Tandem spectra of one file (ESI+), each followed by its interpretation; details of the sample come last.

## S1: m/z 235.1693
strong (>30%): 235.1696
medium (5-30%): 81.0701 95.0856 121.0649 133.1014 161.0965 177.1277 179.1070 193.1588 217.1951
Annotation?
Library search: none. No confident formula. By mass alone: 133.1014 C10H13+, 121.0649 C8H9O+, 95.0856 C7H11+, 81.0701 C6H9+. tR 613 s.

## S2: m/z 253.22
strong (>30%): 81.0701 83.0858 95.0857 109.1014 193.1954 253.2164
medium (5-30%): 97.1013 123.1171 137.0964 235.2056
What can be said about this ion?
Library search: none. No confident formula. tR 617 s.

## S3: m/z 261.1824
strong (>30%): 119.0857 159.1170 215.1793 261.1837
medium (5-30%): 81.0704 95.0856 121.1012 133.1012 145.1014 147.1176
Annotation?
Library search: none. No confident formula. By mass alone: 121.1012 C9H13+, 95.0856 C7H11+, 81.0704 C6H9+. tR 627 s.

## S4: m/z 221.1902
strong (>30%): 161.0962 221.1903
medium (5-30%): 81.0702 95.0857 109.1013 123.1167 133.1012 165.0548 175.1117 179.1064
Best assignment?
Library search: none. No confident formula. By mass alone: 133.1012 C10H13+, 123.1167 C9H15+, 109.1013 C8H13+, 95.0857 C7H11+, 81.0702 C6H9+. tR 629 s.

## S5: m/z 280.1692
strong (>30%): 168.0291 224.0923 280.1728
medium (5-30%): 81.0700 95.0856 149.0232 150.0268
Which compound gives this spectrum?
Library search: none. No confident formula. By mass alone: 95.0856 C7H11+, 81.0700 C6H9+. tR 632 s.

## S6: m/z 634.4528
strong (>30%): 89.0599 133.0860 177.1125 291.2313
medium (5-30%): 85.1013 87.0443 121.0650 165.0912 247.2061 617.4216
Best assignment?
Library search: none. No confident formula. By mass alone: 165.0912 C10H13O2+, 133.0860 C6H13O3+, 121.0650 C8H9O+, 89.0599 C4H9O2+, 87.0443 C4H7O2+, 85.1013 C6H13+. Commonly read as 133.0860 (polyethylene glycol unit), 89.0599 (polyethylene glycol unit), though other structures fit. tR 640 s.

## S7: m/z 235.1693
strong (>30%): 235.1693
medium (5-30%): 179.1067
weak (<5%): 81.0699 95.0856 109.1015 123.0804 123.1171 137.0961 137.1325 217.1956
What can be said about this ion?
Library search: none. No confident formula. By mass alone: 137.1325 C10H17+, 137.0961 C9H13O+, 123.1171 C9H15+, 123.0804 C8H11O+, 109.1015 C8H13+, 95.0856 C7H11+, 81.0699 C6H9+. tR 641 s.

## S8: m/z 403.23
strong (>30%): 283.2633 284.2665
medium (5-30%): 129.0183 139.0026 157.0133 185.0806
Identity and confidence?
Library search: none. No confident formula. By mass alone: 157.0133 C6H5O5+, 129.0183 C5H5O4+. tR 650 s.

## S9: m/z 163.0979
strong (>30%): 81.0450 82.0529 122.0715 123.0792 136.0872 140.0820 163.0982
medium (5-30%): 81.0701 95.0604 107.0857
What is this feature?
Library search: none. No confident formula. By mass alone: 136.0872 C7H10N3+, 122.0715 C6H8N3+, 107.0857 C8H11+, 95.0604 C5H7N2+, 81.0450 C4H5N2+. tR 682 s.

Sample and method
Source given for the study: environmental samples
Instrument: Q Exactive
Sample metadata: extract: PPL solid-phase extraction, methanol elution; latitude and longitude as deposited: 34.85 N, 121.46 W; method: C18 reverse phase, positive ESI, Q Exactive; material: seawater dissolved organic matter
Study: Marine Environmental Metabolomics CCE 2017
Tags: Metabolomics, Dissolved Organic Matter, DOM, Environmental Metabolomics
